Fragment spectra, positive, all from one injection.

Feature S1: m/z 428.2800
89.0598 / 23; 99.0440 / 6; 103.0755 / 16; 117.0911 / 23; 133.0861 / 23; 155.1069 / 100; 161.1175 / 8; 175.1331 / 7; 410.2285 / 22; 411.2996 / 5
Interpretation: Ion formula probably C26H38NO4+. Eluted at 377 s.
Assigned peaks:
- 175.1331 C9H19O3+
- 161.1175 C8H17O3+
- 155.1069 C9H15O2+
- 117.0911 C6H13O2+
- 103.0755 C5H11O2+
- 99.0440 C5H7O2+

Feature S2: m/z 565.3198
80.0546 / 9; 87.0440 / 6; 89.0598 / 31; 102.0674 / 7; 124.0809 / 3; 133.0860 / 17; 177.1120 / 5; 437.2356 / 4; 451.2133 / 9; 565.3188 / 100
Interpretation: Ion C25H50NaO12+, likely [M+Na]+ of C25H50O12; structure open. This ion alone may not settle the call. Eluted at 386 s.
Assigned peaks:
- 565.3188 C25H50NaO12+ precursor
- 437.2356 C18H38NaO10+
- 177.1120 C8H17O4+
- 133.0860 C6H13O3+
- 89.0598 C4H9O2+
- 87.0440 C4H7O2+

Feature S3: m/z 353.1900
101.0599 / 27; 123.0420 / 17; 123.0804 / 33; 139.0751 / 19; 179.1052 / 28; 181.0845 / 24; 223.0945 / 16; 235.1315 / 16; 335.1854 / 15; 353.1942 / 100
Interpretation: Fragments with one fitting formula: 123.0804 C8H11O+, 101.0599 C5H9O2+. No formula scored well. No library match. Eluted at 416 s.

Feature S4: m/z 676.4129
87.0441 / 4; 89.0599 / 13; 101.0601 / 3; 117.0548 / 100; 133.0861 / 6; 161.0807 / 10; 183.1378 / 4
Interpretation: Fragments with one fitting formula: 133.0861 C6H13O3+, 117.0548 C5H9O3+, 89.0599 C4H9O2+. Ranked ion formulas (unconfirmed): C30H62NO15+ 0.48. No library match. Eluted at 445 s.

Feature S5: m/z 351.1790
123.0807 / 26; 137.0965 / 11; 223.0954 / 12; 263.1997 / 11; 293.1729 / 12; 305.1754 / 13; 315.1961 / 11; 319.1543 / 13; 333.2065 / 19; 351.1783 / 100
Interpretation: Ion formula probably C19H27O6+. A better scan would help confirm this. Eluted at 455 s.
Assigned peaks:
- 351.1783 C19H27O6+ precursor
- 319.1543 C18H23O5+ (CH4O lost)
- 305.1754 C18H25O4+ (CH2O2 lost)
- 263.1997 C17H27O2+ (C2O4 lost)
- 137.0965 C9H13O+
- 123.0807 C8H11O+

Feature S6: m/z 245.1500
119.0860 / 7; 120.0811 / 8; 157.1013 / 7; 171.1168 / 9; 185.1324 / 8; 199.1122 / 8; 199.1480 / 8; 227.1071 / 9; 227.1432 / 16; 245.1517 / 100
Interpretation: Fragments with one fitting formula: 119.0860 C9H11+. No formula scored well. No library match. Eluted at 484 s.

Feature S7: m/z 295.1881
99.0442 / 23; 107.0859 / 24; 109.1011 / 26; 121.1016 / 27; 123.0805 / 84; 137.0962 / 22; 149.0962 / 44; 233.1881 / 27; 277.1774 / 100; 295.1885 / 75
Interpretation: Mass differences fit H2O to 277.1774. Fragments with one fitting formula: 109.1011 C8H13+, 99.0442 C5H7O2+. Ranked ion formulas (unconfirmed): C15H28NaO4+ 0.28. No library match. Eluted at 496 s.

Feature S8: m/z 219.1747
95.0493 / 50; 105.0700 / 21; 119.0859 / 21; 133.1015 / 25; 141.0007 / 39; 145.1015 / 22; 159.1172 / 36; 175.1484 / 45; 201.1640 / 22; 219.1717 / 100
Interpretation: Mass differences fit H2O to 201.1640. Fragments with one fitting formula: 159.1172 C12H15+, 145.1015 C11H13+, 133.1015 C10H13+, 119.0859 C9H11+, 105.0700 C8H9+, 95.0493 C6H7O+. No formula scored well. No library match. Eluted at 510 s.

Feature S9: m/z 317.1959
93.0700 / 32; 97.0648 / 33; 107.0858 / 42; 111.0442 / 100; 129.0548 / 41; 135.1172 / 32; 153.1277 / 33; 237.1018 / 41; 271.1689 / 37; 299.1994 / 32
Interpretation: Ion formula probably C16H29O6+. Eluted at 512 s.
Assigned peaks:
- 153.1277 C10H17O+
- 135.1172 C10H15+
- 129.0548 C6H9O3+
- 111.0442 C6H7O2+
- 107.0858 C8H11+
- 97.0648 C6H9O+
- 93.0700 C7H9+

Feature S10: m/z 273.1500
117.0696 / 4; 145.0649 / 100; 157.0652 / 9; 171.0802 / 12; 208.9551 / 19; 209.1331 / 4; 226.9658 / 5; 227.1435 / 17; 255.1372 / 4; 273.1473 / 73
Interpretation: Tentatively CC1(C(=O)O)CCCC2(C)c3ccccc3C(=O)CC12 (C17H20O3, [M+H]+). Likely class: Prenol lipids. Eluted at 539 s.
Assigned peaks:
- 273.1473 C17H21O3+ precursor
- 255.1372 C17H19O2+ (H2O lost)
- 227.1435 C16H19O+ (CH2O2 lost)
- 171.0802 C12H11O+
- 157.0652 C11H9O+
- 145.0649 C10H9O+
- 117.0696 C9H9+
Candidates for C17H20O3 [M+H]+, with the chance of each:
- 0.51 CC1(C(=O)O)CCCC2(C)c3ccccc3C(=O)CC12
- 0.07 CC1(C(=O)O)CCCC2(C)c3ccccc3CC(=O)C12
- 0.42 not listed

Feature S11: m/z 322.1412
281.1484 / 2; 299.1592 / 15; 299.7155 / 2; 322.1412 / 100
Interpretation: Ion formula probably C16H16N7O+. Eluted at 541 s.

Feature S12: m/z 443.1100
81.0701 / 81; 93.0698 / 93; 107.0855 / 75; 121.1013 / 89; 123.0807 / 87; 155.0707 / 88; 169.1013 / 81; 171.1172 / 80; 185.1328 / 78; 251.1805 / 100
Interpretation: Fragments with one fitting formula: 171.1172 C13H15+, 169.1013 C13H13+, 155.0707 C8H11O3+, 123.0807 C8H11O+, 121.1013 C9H13+, 107.0855 C8H11+, 93.0698 C7H9+, 81.0701 C6H9+. Ranked ion formulas (unconfirmed): C22H23N2O4S2+ 0.22. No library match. Eluted at 586 s.

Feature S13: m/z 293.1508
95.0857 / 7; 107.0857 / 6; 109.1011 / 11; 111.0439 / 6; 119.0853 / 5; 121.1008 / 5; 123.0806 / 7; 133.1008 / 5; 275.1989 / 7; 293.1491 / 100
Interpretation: Fragments with one fitting formula: 133.1008 C10H13+, 123.0806 C8H11O+, 121.1008 C9H13+, 119.0853 C9H11+, 109.1011 C8H13+, 107.0857 C8H11+, 95.0857 C7H11+. Ranked ion formulas (unconfirmed): C15H21N2O4+ 0.11. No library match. Eluted at 599 s.

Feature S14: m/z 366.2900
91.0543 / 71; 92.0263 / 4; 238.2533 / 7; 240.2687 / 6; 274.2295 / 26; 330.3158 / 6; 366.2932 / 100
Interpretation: Ion C23H41ClN+, likely [M]+ of C23H41ClN; structure open. Likely class: Benzene and substituted derivatives. Eluted at 630 s.
Assigned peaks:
- 366.2932 C23H41ClN+ precursor
- 330.3158 C23H40N+ (HCl lost)
- 274.2295 C16H33ClN+ (C7H8 lost)
- 240.2687 C16H34N+
- 238.2533 C16H32N+
- 92.0263 C3H7ClN+
- 91.0543 C7H7+
Candidates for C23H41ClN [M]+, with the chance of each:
- 0.11 CCCCCCCCCCCCCC(Cl)[N+](C)(C)Cc1ccccc1 (in silico)
- 0.04 CCCCCCCCCCCCC(Cl)C[N+](C)(C)Cc1ccccc1 (in silico)
- 0.85 not listed

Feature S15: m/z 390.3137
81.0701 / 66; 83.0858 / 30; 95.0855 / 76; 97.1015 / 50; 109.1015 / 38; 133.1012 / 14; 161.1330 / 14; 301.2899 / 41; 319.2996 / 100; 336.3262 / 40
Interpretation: Fragments with one fitting formula: 161.1330 C12H17+, 133.1012 C10H13+, 109.1015 C8H13+, 97.1015 C7H13+, 95.0855 C7H11+, 83.0858 C6H11+, 81.0701 C6H9+. No formula scored well. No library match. Eluted at 665 s.

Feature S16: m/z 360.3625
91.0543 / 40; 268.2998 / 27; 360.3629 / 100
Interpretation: [M]+ of C25H46N: Cetalkonium, CCCCCCCCCCCCCCCC[N+](C)(C)Cc1ccccc1, or an isomer much like it. Likely class: Benzene and substituted derivatives. Eluted at 745 s.
Assigned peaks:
- 360.3629 C25H46N+ precursor
- 268.2998 C18H38N+ (C7H8 lost)
- 91.0543 C7H7+
Candidates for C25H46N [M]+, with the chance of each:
- 0.97 Cetalkonium, CCCCCCCCCCCCCCCC[N+](C)(C)Cc1ccccc1
- 0.03 not listed

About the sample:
Organism or sample type: Pseudo-nitzschia multiseries
MS platform: Q-Exactive
This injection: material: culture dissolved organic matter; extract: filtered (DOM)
Project: Pseudonitzschia Metabolomes
